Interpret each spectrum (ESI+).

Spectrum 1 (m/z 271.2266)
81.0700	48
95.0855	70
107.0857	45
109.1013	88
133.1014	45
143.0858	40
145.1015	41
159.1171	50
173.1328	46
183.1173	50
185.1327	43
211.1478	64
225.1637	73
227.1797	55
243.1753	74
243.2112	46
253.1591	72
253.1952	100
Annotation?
Ion formula probably C16H31O3+. A better scan would help confirm this. Retention 19.4 min.

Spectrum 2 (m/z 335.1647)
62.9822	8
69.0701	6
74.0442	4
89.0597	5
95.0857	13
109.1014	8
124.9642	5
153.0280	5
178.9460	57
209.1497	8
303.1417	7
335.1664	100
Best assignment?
By mass alone: 109.1014 C8H13+, 95.0857 C7H11+, 89.0597 C4H9O2+, 69.0701 C5H9+. Retention 22.4 min.

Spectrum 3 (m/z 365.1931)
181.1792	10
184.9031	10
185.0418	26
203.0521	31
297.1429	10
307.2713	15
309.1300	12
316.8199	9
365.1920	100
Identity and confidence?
Ion formula probably C18H30NaO6+. Retention 21.5 min.

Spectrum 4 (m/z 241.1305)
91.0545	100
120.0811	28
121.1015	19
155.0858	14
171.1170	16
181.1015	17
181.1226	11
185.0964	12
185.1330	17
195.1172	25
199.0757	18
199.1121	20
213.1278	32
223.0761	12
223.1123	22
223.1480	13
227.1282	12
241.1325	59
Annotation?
By mass alone: 171.1170 C13H15+, 121.1015 C9H13+, 120.0811 C8H10N+, 91.0545 C7H7+. Retention 16.8 min.

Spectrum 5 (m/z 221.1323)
57.0702	4	C4H9+ loss of C13H8
91.0544	54	C7H7+ loss of C10H10
105.0701	20	C8H9+ loss of C9H8
119.0857	5	C9H11+ loss of C8H6
133.1014	7	C10H13+ loss of C7H4
137.0599	11
143.0857	100	C11H11+ loss of C6H6
147.1169	6
151.1119	4
161.0963	5
161.1326	19
165.0549	11
175.1121	5
175.1483	12
193.1226	11
203.1435	9
203.1798	5
221.1320	57	C17H17+ precursor
Identity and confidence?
Ion formula probably C17H17+. (p = 0.88). Retention 18.0 min.

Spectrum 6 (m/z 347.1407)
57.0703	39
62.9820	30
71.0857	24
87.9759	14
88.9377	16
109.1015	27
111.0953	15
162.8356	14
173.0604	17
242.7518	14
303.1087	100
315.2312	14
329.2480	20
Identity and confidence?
Ion formula C21H24KO2+; adduct and structure open. Another ion of the same compound would help confirm this. Retention 20.2 min.

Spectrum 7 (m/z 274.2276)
55.0546	100	C4H7+
56.0579	31
57.0702	46	C4H9+
58.0735	17
69.0700	7	C5H9+
71.0857	43	C5H11+
72.0889	17
85.1012	23	C6H13+ loss of C11H15N3
86.1047	18
90.9884	7
118.8996	6
149.9289	6
219.1773	14
220.1812	24	C13H22N3+ loss of C4H6
256.2633	7
Identity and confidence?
C17H28N3+; most likely C17H27N3 as [M+H]+. No structure assigned. (p = 0.79). Retention 20.7 min.

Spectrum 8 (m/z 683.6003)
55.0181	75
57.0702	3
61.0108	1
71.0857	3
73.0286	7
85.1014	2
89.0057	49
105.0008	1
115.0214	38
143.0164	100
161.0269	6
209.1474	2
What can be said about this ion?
By mass alone: 73.0286 C3H5O2+, 55.0181 C3H3O+. Tentative formulas, best first: C42H83O4S+ 0.33. Retention 24.5 min.

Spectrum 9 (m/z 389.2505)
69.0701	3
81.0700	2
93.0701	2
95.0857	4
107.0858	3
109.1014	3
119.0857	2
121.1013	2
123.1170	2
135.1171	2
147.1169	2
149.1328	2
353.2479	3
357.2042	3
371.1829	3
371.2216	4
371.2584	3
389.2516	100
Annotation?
By mass alone: 149.1328 C11H17+, 147.1169 C11H15+, 135.1171 C10H15+, 123.1170 C9H15+, 121.1013 C9H13+, 119.0857 C9H11+, 109.1014 C8H13+, 107.0858 C8H11+, 95.0857 C7H11+, 93.0701 C7H9+, 81.0700 C6H9+, 69.0701 C5H9+. Retention 18.2 min.

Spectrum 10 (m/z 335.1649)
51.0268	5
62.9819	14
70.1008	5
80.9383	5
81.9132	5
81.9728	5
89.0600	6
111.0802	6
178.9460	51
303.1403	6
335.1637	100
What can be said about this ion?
Precursor loses CH4O to 303.1403. By mass alone: 111.0802 C7H11O+, 89.0600 C4H9O2+. Retention 21.4 min.

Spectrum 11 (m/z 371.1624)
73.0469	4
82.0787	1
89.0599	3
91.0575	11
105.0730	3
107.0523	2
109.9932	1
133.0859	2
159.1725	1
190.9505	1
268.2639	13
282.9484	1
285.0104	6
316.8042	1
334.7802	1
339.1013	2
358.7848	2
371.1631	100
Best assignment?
By mass alone: 133.0859 C6H13O3+, 89.0599 C4H9O2+. Retention 24.2 min.

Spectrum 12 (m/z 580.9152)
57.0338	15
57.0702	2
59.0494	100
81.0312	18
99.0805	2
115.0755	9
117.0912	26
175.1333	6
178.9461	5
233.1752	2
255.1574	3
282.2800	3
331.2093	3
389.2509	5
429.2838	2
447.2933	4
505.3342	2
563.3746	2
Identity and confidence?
By mass alone: 117.0912 C6H13O2+, 115.0755 C6H11O2+, 59.0494 C3H7O+, 57.0338 C3H5O+. Retention 20.4 min.

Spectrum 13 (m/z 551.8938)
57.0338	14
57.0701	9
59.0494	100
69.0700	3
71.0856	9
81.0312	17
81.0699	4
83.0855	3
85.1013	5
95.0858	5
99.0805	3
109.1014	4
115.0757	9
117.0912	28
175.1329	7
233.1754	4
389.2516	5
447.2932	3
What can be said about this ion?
By mass alone: 117.0912 C6H13O2+, 115.0757 C6H11O2+, 95.0858 C7H11+, 85.1013 C6H13+, 71.0856 C5H11+, 59.0494 C3H7O+, 57.0701 C4H9+, 57.0338 C3H5O+. Retention 20.2 min.

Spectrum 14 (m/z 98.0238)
53.0025	11	C3HO+ loss of CH3NO
70.0289	92	C3H4NO+ loss of CO
70.0651	1
80.0132	2
98.0238	100	C4H4NO2+ precursor
Annotation?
C4H4NO2+; most likely C4H3NO2 as [M+H]+. No structure assigned. (p = 0.87). Retention 18.5 min.
Candidates for C4H3NO2 [M+H]+, with the chance of each: Maleimide, O=C1C=CC(=O)N1 0.39; 5-iminofuran-2-one, N=C1C=CC(=O)O1 0.09; 3-iminocyclobutane-1,2-dione, N=C1CC(=O)C1=O 0.07; 1H-pyrrole-2,3-dione, O=C1C=CNC1=O 0.06; 3-iminofuran-2-one, N=C1C=COC1=O 0.03; something else 0.36

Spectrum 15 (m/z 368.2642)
57.0337	7	C3H5O+
59.0494	58	C3H7O+
60.0528	5
72.9708	4
81.0700	6	C6H9+
101.0600	100	C5H9O2+
102.9705	4
105.0702	5	C8H9+
106.0866	4
117.0911	12	C6H13O2+
154.1227	7	C9H16NO+
163.1118	6	C11H15O+
269.1911	4
302.8564	4
322.1501	4
325.1985	4
350.1389	5
350.1770	8
Which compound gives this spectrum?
C17H38NO7+; most likely C17H34O7 as [M+NH4]+. No structure assigned. (p = 0.74). Retention 16.3 min.
Candidates for C17H34O7 [M+NH4]+, with the chance of each: CC(=O)OC(C)COC(C)COC(C)COC(C)COC(C)CO (in silico) 0.06; CC(=O)OCC(C)OCC(C)OCC(C)OCC(C)OCC(C)O (in silico) 0.06; something else 0.88

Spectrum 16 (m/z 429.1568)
179.1050	1	C9H16NaO2+
195.1493	2
207.0921	11
303.1907	3
317.0318	2	C12H16Cl2NaO4+ loss of C8H16
429.1575	100	C20H32Cl2NaO4+ precursor
Annotation?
Ion formula probably C20H32Cl2NaO4+. Another ion of the same compound would help confirm this. (p = 0.65). Retention 20.5 min.

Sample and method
Instrument: Q Exactive HF
Sample: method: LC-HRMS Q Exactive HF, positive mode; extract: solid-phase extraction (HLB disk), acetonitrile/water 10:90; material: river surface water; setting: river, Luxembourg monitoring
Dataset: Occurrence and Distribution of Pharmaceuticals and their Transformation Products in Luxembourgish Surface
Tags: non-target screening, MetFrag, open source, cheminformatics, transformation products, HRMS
